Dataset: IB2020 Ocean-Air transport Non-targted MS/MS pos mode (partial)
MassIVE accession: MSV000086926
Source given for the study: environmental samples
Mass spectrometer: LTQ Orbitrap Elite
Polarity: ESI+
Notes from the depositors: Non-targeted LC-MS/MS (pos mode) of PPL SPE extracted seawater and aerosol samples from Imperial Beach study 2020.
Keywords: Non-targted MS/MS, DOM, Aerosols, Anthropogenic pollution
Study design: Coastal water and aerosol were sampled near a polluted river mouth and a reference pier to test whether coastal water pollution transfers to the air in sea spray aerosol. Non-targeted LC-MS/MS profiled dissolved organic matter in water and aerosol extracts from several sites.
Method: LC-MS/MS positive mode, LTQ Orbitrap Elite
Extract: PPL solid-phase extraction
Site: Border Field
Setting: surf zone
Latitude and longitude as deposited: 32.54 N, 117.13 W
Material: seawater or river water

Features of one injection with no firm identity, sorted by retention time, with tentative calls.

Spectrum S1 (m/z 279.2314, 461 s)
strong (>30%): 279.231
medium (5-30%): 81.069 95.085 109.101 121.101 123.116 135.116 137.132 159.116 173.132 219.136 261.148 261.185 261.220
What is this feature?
C18H31O2+; most likely C18H30O2 as [M+H]+. No structure assigned.
Peak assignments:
  81.069 = C6H9+
  95.085 = C7H11+
  109.101 = C8H13+
  121.101 = C9H13+
  123.116 = C9H15+
  135.116 = C10H15+
  137.132 = C10H17+
  261.220 = C18H29O+ (loss of H2O)
  279.231 = C18H31O2+ precursor

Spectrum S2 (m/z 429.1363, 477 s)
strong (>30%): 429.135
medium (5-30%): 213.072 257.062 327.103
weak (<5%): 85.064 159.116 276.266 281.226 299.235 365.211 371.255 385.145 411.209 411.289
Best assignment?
C17H26NaO11+; most likely C17H26O11 as [M+Na]+. No structure assigned.
Peak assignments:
  85.064 = C5H9O+
  159.116 = C12H15+
  213.072 = C8H14NaO5+
  257.062 = C9H14NaO7+
  327.103 = C13H20NaO8+
  385.145 = C16H26NaO9+ (loss of CO2)
  429.135 = C17H26NaO11+ precursor

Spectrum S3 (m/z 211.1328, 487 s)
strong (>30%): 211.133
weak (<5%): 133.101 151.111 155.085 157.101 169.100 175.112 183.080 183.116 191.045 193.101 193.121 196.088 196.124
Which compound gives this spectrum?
Ion formula probably C12H19O3+. This spectrum alone may not be enough to confirm it.

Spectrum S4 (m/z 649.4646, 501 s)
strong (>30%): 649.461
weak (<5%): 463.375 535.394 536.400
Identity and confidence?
C36H66NaO8+; most likely C36H66O8 as [M+Na]+. No structure assigned. This ion alone may not settle the call.
Peak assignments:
  535.394 = C30H56NaO6+
  649.461 = C36H66NaO8+ precursor

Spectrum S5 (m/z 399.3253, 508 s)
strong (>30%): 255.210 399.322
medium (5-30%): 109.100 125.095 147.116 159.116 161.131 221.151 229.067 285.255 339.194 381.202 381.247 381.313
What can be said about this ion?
C27H43O2+; most likely C27H42O2 as [M+H]+. No structure assigned. Likely class: Prenol lipids.
Peak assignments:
  109.100 = C8H13+
  125.095 = C8H13O+
  147.116 = C11H15+
  159.116 = C12H15+
  161.131 = C12H17+
  255.210 = C19H27+
  381.313 = C27H41O+ (loss of H2O)
  399.322 = C27H43O2+ precursor
Chance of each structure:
  Tigogenin, CC1CCC2(OC1)OC1CC3C4CCC5CC(O)CCC5(C)C4CCC3(C)C1C2C as [M+H-H2O]+ (0.07)
  CC1CCC2(OC1)OC1CC3C4CCC5C=CCCC5(C)C4CCC3(C)C1C2C as [M+H]+ (in silico) (0.06)
  none of these (0.87)

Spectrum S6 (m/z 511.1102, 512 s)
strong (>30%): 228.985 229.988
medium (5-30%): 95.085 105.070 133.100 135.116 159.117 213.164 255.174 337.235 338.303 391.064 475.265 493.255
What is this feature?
Low-mass fragments fit 135.116 C10H15+, 133.100 C10H13+, 105.070 C8H9+, 95.085 C7H11+. No confident formula. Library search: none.

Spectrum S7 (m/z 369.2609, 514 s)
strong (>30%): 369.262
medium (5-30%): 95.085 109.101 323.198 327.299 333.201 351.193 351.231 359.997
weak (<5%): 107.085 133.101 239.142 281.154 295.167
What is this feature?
Low-mass fragments fit 133.101 C10H13+, 109.101 C8H13+, 107.085 C8H11+, 95.085 C7H11+. No confident formula. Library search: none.

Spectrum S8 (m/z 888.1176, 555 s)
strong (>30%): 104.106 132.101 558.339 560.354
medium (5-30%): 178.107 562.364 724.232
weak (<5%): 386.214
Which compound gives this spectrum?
Low-mass fragments fit 132.101 C6H14NO2+, 104.106 C5H14NO+. Commonly read as 104.106 (choline), though other structures fit. No confident formula. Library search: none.

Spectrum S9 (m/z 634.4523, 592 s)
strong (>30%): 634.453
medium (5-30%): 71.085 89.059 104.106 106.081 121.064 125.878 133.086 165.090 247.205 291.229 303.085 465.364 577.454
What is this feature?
The ion is C33H64NO10+. Likely class: Phenol ethers.
Peak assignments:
  71.085 = C5H11+
  89.059 = C4H9O2+
  121.064 = C8H9O+
  133.086 = C6H13O3+
  165.090 = C10H13O2+
  247.205 = C17H27O+
  634.453 = C33H64NO10+ precursor

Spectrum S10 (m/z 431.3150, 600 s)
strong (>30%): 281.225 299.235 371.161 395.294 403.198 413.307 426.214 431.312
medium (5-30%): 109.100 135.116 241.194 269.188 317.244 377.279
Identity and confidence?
The ion is C27H43O4+.
Peak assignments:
  109.100 = C8H13+
  135.116 = C10H15+
  241.194 = C18H25+
  269.188 = C19H25O+
  281.225 = C21H29+
  299.235 = C21H31O+
  395.294 = C27H39O2+ (loss of 2 H2O)
  431.312 = C27H43O4+ precursor

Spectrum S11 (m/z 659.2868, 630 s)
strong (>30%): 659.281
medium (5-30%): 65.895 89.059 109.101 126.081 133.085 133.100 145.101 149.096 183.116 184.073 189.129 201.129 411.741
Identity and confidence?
Low-mass fragments fit 149.096 C10H13O+, 145.101 C11H13+, 133.100 C10H13+, 133.085 C6H13O3+, 109.101 C8H13+, 89.059 C4H9O2+. Commonly read as 133.085 (polyethylene glycol unit), 89.059 (polyethylene glycol unit), though other structures fit. No confident formula. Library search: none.

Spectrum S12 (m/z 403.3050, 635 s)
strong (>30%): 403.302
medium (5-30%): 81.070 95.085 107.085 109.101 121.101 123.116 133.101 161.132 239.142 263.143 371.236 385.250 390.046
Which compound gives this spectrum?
Ion formula probably C22H43O6+.
Peak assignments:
  81.070 = C6H9+
  95.085 = C7H11+
  107.085 = C8H11+
  109.101 = C8H13+
  121.101 = C9H13+
  123.116 = C9H15+
  133.101 = C10H13+
  161.132 = C12H17+
  403.302 = C22H43O6+ precursor

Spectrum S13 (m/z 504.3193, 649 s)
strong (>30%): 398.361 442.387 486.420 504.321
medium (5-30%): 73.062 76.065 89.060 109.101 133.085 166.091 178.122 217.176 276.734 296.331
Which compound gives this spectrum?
Reads as siloxane background ion. A better scan would help confirm this.

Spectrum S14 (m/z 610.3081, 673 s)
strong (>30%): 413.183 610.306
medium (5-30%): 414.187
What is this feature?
Ion formula probably C31H45N3NaO8+. This ion alone may not settle the call.
